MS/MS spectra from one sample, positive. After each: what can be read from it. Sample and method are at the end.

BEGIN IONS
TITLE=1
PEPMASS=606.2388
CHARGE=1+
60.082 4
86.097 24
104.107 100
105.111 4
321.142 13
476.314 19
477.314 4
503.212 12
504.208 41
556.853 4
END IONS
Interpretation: Small ions: 104.107 C5H14NO+, 86.097 C5H12N+. Often a marker: 104.107 (choline), 86.097 (leucine or isoleucine immonium); isomers are possible. Formula: undetermined. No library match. Retention 18.7 min.

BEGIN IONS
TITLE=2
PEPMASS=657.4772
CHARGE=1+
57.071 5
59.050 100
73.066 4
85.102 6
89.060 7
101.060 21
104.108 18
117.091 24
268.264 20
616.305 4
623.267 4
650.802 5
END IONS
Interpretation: Tentatively PPG (11), CC(O)COC(C)COC(C)COC(C)COC(C)COC(C)COC(C)COC(C)COC(C)COC(C)COC(C)CO (C33H68O12, [M+H]+). Likely class: Organooxygen compounds. Confidence 0.67. Retention 18.7 min.
Peak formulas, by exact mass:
  57.071 C4H9+
  59.050 C3H7O+
  73.066 C4H9O+
  85.102 C6H13+
  89.060 C4H9O2+
  101.060 C5H9O2+
  117.091 C6H13O2+
Possible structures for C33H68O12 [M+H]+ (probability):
  PPG (11), CC(O)COC(C)COC(C)COC(C)COC(C)COC(C)COC(C)COC(C)COC(C)COC(C)COC(C)CO (67%)
  something else (33%)

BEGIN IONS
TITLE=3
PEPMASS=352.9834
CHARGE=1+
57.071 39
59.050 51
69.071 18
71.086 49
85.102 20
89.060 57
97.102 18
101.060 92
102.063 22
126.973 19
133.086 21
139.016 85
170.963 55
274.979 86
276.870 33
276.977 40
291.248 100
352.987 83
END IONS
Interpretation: Small ions: 133.086 C6H13O3+, 101.060 C5H9O2+, 97.102 C7H13+, 89.060 C4H9O2+, 85.102 C6H13+, 71.086 C5H11+. Often a marker: 133.086 (polyethylene glycol unit), 89.060 (polyethylene glycol unit); isomers are possible. Formula: undetermined. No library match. Retention 18.7 min.

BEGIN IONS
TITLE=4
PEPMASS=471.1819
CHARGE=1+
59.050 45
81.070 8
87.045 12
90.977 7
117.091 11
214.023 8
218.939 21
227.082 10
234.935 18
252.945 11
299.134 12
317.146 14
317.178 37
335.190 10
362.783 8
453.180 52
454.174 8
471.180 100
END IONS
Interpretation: Small ions: 117.091 C6H13O2+, 87.045 C4H7O2+, 81.070 C6H9+. Formula: undetermined. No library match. Retention 18.7 min.

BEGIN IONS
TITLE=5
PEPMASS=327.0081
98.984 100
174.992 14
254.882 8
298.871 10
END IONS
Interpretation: Best ion formula, uncertain: C9H19Cl3O4P+. Likely class: Organic phosphoric acids and derivatives. Confidence 0.66. Retention 18.8 min.
Possible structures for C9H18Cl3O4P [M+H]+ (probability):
  Tris(1-chloro-2-propyl)phosphate, CC(CCl)OP(=O)(OC(C)CCl)OC(C)CCl (22%)
  something else (78%)

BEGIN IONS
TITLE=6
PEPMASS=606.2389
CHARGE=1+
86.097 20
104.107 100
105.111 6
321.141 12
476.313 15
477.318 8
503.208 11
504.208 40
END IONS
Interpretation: Small ions: 104.107 C5H14NO+, 86.097 C5H12N+. Often a marker: 104.107 (choline); isomers are possible. Formula: undetermined. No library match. Retention 18.6 min.

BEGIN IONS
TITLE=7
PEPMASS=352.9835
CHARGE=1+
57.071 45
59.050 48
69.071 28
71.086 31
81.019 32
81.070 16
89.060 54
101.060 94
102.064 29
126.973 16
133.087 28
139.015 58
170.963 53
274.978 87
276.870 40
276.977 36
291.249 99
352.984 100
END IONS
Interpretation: Small ions: 133.087 C6H13O3+, 101.060 C5H9O2+, 89.060 C4H9O2+, 81.070 C6H9+, 71.086 C5H11+, 69.071 C5H9+, 59.050 C3H7O+. Often a marker: 133.087 (polyethylene glycol unit), 89.060 (polyethylene glycol unit); isomers are possible. Formula: undetermined. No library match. Retention 18.8 min.

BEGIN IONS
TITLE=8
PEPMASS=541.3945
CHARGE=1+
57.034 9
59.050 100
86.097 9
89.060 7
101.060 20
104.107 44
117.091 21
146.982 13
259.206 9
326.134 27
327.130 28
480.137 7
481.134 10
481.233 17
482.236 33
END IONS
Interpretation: Tentatively PPG (9), CC(O)COC(C)COC(C)COC(C)COC(C)COC(C)COC(C)COC(C)COC(C)CO (C27H56O10, [M+H]+). Some main peaks are unassigned, so the spectrum may be mixed. Retention 18.7 min.

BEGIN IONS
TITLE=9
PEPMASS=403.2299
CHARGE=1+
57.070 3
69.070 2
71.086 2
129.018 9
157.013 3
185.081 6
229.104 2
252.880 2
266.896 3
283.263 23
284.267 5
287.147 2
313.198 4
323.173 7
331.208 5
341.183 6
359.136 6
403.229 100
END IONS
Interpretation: Small ions: 129.018 C5H5O4+, 71.086 C5H11+, 69.070 C5H9+, 57.070 C4H9+. Formula: undetermined. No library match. Retention 18.6 min.

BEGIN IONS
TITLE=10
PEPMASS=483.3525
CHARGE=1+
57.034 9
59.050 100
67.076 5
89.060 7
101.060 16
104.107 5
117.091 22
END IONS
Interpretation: Tentatively PPG (8), CC(O)COC(C)COC(C)COC(C)COC(C)COC(C)COC(C)COC(C)CO (C24H50O9, [M+H]+). Likely class: Organooxygen compounds. Confidence 0.57. Retention 18.6 min.
Peak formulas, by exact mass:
  57.034 C3H5O+
  59.050 C3H7O+
  89.060 C4H9O2+
  101.060 C5H9O2+
  117.091 C6H13O2+
Possible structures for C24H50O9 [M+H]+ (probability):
  PPG (8), CC(O)COC(C)COC(C)COC(C)COC(C)COC(C)COC(C)COC(C)CO (57%)
  something else (43%)

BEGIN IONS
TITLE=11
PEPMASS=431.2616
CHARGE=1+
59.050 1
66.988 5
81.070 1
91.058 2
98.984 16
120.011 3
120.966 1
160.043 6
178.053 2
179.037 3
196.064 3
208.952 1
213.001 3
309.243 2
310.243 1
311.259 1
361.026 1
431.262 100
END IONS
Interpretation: Best ion formula, uncertain: C20H40NaO8+. This ion alone may not settle the call. Retention 18.5 min.

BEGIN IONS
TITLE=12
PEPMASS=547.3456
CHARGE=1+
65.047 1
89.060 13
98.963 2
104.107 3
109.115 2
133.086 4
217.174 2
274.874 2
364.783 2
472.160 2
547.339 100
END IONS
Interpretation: Small ions: 133.086 C6H13O3+, 104.107 C5H14NO+, 89.060 C4H9O2+. Often a marker: 133.086 (polyethylene glycol unit), 104.107 (choline), 89.060 (polyethylene glycol unit); isomers are possible. Formula: undetermined. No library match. Retention 18.8 min.

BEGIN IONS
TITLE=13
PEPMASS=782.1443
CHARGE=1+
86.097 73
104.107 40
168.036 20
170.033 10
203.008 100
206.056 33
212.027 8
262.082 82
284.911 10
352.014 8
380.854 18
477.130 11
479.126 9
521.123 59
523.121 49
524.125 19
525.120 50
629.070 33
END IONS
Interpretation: Small ions: 104.107 C5H14NO+, 86.097 C5H12N+. Often a marker: 104.107 (choline), 86.097 (leucine or isoleucine immonium); isomers are possible. Formula: undetermined. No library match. Retention 18.7 min.

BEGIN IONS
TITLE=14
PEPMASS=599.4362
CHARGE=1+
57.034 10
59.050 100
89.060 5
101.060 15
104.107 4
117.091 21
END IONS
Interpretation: Tentatively CC(O)COC(C)COC(C)COC(C)COC(C)COCC(C)OCC(C)OCC(C)OCC(C)OCC(C)O or a related isomer (C30H62O11, [M+H]+). Likely class: Organooxygen compounds. Confidence 0.52. Retention 18.8 min.
Peak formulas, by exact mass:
  57.034 C3H5O+
  59.050 C3H7O+
  89.060 C4H9O2+
  101.060 C5H9O2+
  117.091 C6H13O2+
Possible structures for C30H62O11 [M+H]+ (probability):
  PPG (10), CC(O)COC(C)COC(C)COC(C)COC(C)COC(C)COC(C)COC(C)COC(C)COC(C)CO (30%)
  CC(O)COC(C)COC(C)COC(C)COC(C)COCC(C)OCC(C)OCC(C)OCC(C)OCC(C)O (13%)
  something else (57%)

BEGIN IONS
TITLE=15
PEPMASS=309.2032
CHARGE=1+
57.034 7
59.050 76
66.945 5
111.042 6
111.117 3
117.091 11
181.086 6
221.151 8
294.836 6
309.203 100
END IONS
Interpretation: Tentatively 2,2,4-Trimethyl-1,3-pentadienol diisobutyrate, CC(C)C(=O)OCC(C)(C)C(OC(=O)C(C)C)C(C)C (C16H30O4, [M+Na]+). Confidence 0.52. Retention 18.7 min.
Peak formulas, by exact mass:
  57.034 C3H5O+
  59.050 C3H7O+
  111.042 C4H8NaO2+ (loss of C12H22O2)
  111.117 C8H15+ (loss of C8H15NaO4)
  117.091 C6H13O2+ (loss of C10H17NaO2)
  221.151 C12H22NaO2+ (loss of C4H8O2)
  309.203 C16H30NaO4+ precursor
Possible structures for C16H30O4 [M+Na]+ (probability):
  2,2,4-Trimethyl-1,3-pentadienol diisobutyrate, CC(C)C(=O)OCC(C)(C)C(OC(=O)C(C)C)C(C)C (52%)
  something else (48%)

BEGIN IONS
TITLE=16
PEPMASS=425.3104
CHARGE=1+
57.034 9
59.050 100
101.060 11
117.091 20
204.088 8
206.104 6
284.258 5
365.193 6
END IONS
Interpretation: Likely PPG (7), CC(O)COC(C)COC(C)COC(C)COC(C)COC(C)COC(C)CO (C21H44O8, [M+H]+). Likely class: Organooxygen compounds. Confidence 0.71. Retention 18.6 min.
Peak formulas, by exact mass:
  57.034 C3H5O+
  59.050 C3H7O+
  101.060 C5H9O2+
  117.091 C6H13O2+
Possible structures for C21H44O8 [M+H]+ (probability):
  PPG (7), CC(O)COC(C)COC(C)COC(C)COC(C)COC(C)COC(C)CO (71%)
  something else (29%)

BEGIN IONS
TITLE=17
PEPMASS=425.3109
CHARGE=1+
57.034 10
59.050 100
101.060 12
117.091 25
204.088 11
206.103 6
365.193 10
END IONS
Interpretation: Likely PPG (7), CC(O)COC(C)COC(C)COC(C)COC(C)COC(C)COC(C)CO (C21H44O8, [M+H]+). Likely class: Organooxygen compounds. Confidence 0.71. Retention 18.8 min.
Peak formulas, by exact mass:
  57.034 C3H5O+
  59.050 C3H7O+
  101.060 C5H9O2+
  117.091 C6H13O2+
Possible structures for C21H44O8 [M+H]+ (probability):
  PPG (7), CC(O)COC(C)COC(C)COC(C)COC(C)COC(C)COC(C)CO (71%)
  something else (29%)

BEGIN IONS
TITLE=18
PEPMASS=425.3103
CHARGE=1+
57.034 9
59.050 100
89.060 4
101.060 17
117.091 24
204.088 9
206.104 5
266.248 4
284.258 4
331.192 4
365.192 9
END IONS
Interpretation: Likely PPG (7), CC(O)COC(C)COC(C)COC(C)COC(C)COC(C)COC(C)CO (C21H44O8, [M+H]+). Likely class: Organooxygen compounds. Confidence 0.71. Retention 18.7 min.
Peak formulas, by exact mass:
  57.034 C3H5O+
  59.050 C3H7O+
  89.060 C4H9O2+
  101.060 C5H9O2+
  117.091 C6H13O2+
Possible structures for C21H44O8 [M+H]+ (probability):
  PPG (7), CC(O)COC(C)COC(C)COC(C)COC(C)COC(C)COC(C)CO (71%)
  something else (29%)

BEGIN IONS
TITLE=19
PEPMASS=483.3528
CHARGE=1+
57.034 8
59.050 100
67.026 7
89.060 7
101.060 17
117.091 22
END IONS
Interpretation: Tentatively PPG (8), CC(O)COC(C)COC(C)COC(C)COC(C)COC(C)COC(C)COC(C)CO (C24H50O9, [M+H]+). Likely class: Organooxygen compounds. Confidence 0.57. Retention 18.7 min.
Peak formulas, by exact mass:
  57.034 C3H5O+
  59.050 C3H7O+
  89.060 C4H9O2+
  101.060 C5H9O2+
  117.091 C6H13O2+
Possible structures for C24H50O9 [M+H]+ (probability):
  PPG (8), CC(O)COC(C)COC(C)COC(C)COC(C)COC(C)COC(C)COC(C)CO (57%)
  something else (43%)

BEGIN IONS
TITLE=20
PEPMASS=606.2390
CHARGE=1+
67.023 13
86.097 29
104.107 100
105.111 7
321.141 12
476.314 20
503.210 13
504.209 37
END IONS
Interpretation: Small ions: 104.107 C5H14NO+, 86.097 C5H12N+. Often a marker: 104.107 (choline); isomers are possible. Formula: undetermined. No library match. Retention 18.5 min.

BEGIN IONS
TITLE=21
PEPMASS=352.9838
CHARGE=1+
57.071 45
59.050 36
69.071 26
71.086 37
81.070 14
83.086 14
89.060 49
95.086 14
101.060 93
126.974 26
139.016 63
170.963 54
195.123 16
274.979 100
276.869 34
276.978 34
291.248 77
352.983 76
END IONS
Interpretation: Small ions: 101.060 C5H9O2+, 95.086 C7H11+, 89.060 C4H9O2+, 83.086 C6H11+, 81.070 C6H9+, 71.086 C5H11+, 69.071 C5H9+. Often a marker: 89.060 (polyethylene glycol unit); isomers are possible. Formula: undetermined. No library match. Retention 18.5 min.

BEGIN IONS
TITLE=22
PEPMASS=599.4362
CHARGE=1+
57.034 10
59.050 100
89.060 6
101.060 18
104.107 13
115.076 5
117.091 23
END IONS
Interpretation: Tentatively CC(O)COC(C)COC(C)COC(C)COC(C)COCC(C)OCC(C)OCC(C)OCC(C)OCC(C)O or a related isomer (C30H62O11, [M+H]+). Likely class: Organooxygen compounds. Confidence 0.52. Retention 18.6 min.
Peak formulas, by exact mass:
  57.034 C3H5O+
  59.050 C3H7O+
  89.060 C4H9O2+
  101.060 C5H9O2+
  115.076 C6H11O2+
  117.091 C6H13O2+
Possible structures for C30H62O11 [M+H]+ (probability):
  PPG (10), CC(O)COC(C)COC(C)COC(C)COC(C)COC(C)COC(C)COC(C)COC(C)COC(C)CO (30%)
  CC(O)COC(C)COC(C)COC(C)COC(C)COCC(C)OCC(C)OCC(C)OCC(C)OCC(C)O (13%)
  something else (57%)

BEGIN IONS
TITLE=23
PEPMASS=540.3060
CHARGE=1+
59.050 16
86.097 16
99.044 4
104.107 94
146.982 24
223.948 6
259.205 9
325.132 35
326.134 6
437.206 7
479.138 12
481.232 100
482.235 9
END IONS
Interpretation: Tentatively the lipid LPC 18:3 (C26H48NO7P, [M+Na]+). Confidence 0.52. Retention 18.6 min.
Peak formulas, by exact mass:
  59.050 C3H7O+
  86.097 C5H12N+
  99.044 C5H7O2+
  104.107 C5H14NO+
  146.982 C2H5NaO4P+
  437.206 C21H35NaO6P+ (loss of C5H13NO)
  481.232 C23H39NaO7P+ (loss of C3H9N)

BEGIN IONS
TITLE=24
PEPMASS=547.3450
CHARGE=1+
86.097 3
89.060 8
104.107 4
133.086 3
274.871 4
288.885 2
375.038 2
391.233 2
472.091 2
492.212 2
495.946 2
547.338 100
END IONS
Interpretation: Small ions: 104.107 C5H14NO+, 89.060 C4H9O2+, 86.097 C5H12N+. Often a marker: 104.107 (choline), 89.060 (polyethylene glycol unit), 86.097 (leucine or isoleucine immonium); isomers are possible. Formula: undetermined. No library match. Retention 18.6 min.

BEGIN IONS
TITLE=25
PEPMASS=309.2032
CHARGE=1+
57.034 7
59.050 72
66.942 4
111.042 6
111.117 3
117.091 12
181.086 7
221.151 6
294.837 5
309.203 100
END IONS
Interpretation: Tentatively 2,2,4-Trimethyl-1,3-pentadienol diisobutyrate, CC(C)C(=O)OCC(C)(C)C(OC(=O)C(C)C)C(C)C (C16H30O4, [M+Na]+). Confidence 0.52. Retention 18.6 min.
Peak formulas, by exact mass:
  57.034 C3H5O+
  59.050 C3H7O+
  111.042 C4H8NaO2+ (loss of C12H22O2)
  111.117 C8H15+ (loss of C8H15NaO4)
  117.091 C6H13O2+ (loss of C10H17NaO2)
  221.151 C12H22NaO2+ (loss of C4H8O2)
  309.203 C16H30NaO4+ precursor
Possible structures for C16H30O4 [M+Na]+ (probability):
  2,2,4-Trimethyl-1,3-pentadienol diisobutyrate, CC(C)C(=O)OCC(C)(C)C(OC(=O)C(C)C)C(C)C (52%)
  something else (48%)

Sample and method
Source: Bathymodiolus brooksi
Instrument: Q Exactive
Study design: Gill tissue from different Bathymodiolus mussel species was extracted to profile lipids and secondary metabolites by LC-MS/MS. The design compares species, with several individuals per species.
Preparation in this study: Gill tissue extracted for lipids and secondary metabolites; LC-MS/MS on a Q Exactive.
This injection: material: gill tissue
Title: Bathymodiolus comp
